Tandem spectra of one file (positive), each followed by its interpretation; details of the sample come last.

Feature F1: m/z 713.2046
123.046 6
127.039 11 C6H7O3+
139.039 21 C7H7O3+
163.039 11 C9H7O3+
165.054 5 C9H9O3+
207.065 6 C11H11O4+
247.060 11 C13H11O5+
259.060 4 C14H11O5+
271.061 9 C15H11O5+
275.055 4 C14H11O6+
287.056 5 C15H11O6+
289.070 16 C15H13O6+
291.086 100 C15H15O6+
292.087 12
301.075 5 C9H17O11+
409.090 10 C22H17O8+
421.116 4
423.126 10 C20H23O10+
427.102 6 C22H19O9+
579.153 11 C30H27O12+ (loss of C5H10O4)
580.150 5
711.192 7
Interpretation: Ion C35H37O16+, likely [M+H]+ of C35H36O16; structure open. Confidence 0.90. RT 125 s.

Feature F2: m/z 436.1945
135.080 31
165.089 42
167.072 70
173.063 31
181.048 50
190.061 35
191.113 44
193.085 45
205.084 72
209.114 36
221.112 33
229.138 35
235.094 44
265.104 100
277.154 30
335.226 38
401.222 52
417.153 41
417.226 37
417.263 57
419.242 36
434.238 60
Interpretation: Unassigned. RT 236 s.

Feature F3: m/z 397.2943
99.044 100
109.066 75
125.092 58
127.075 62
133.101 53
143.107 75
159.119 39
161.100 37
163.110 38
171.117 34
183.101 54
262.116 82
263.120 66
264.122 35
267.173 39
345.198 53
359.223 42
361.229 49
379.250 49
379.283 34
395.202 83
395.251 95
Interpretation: Tentative composition C23H41O5+. Some main peaks are unassigned, so the spectrum may be mixed. RT 243 s.

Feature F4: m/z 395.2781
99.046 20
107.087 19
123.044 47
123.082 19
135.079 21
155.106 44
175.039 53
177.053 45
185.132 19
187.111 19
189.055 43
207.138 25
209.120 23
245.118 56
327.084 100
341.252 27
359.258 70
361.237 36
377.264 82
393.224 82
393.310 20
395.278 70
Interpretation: Neutral losses: 2 H2O to 359.258. By mass alone: 123.082 C8H11O+. RT 262 s.

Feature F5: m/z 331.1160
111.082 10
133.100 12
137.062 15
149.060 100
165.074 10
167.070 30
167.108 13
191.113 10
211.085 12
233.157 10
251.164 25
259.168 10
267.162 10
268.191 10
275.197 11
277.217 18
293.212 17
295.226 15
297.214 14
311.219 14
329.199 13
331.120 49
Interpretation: Tentative composition C18H19O6+. This spectrum alone may not be enough to confirm it. RT 265 s.

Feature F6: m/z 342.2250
93.068 25
105.034 33 C7H5O+
125.095 35 C8H13O+
149.096 21 C10H13O+ (loss of C8H19NO4)
153.091 27 C9H13O2+ (loss of C9H19NO3)
163.076 87 C10H11O2+ (loss of C8H21NO3)
163.113 26
167.104 23
175.072 25
181.123 19 C11H17O2+ (loss of C7H15NO3)
195.101 25 C11H15O3+ (loss of C7H17NO2)
249.150 32 C15H21O3+ (loss of C3H11NO2)
267.158 44 C15H23O4+ (loss of C3H9NO)
268.163 18
289.180 17 C18H25O3+ (loss of 2 H2O + NH3)
305.216 37
306.213 16
307.194 66
308.187 17 C17H26NO4+ (loss of CH6O)
309.205 35
325.201 39 C18H29O5+ (loss of NH3)
342.229 100 C18H32NO5+ (precursor)
Interpretation: Composition C18H32NO5+; not identified further. This scan alone may not settle the call. Confidence 0.93. RT 272 s.

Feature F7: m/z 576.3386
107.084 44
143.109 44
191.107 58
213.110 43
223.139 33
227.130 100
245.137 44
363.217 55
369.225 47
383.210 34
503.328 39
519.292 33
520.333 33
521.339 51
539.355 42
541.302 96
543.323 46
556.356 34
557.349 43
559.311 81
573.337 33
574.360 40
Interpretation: Neutral losses: NH3 to 559.311, H2O + NH3 to 541.302. RT 304 s.

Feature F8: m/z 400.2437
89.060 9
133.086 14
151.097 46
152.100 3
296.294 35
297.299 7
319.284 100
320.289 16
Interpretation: Tentative composition C18H39O7S+. The selected precursor is its M+1 isotope peak. Confidence 0.58. RT 367 s.

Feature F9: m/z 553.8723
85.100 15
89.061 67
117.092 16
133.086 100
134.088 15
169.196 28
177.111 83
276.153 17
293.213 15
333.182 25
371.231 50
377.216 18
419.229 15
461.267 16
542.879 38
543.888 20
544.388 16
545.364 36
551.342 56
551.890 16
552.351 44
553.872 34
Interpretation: By mass alone: 169.196 C12H25+, 117.092 C6H13O2+, 89.061 C4H9O2+, 85.100 C6H13+. RT 404 s.

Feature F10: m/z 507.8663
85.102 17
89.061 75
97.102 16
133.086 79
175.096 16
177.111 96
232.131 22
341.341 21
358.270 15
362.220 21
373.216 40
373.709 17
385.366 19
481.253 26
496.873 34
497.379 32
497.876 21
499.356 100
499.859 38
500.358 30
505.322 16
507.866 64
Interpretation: By mass alone: 97.102 C7H13+, 89.061 C4H9O2+, 85.102 C6H13+. RT 516 s.

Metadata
Species named by the depositors: Homo sapiens
MS platform: maXis
Preparation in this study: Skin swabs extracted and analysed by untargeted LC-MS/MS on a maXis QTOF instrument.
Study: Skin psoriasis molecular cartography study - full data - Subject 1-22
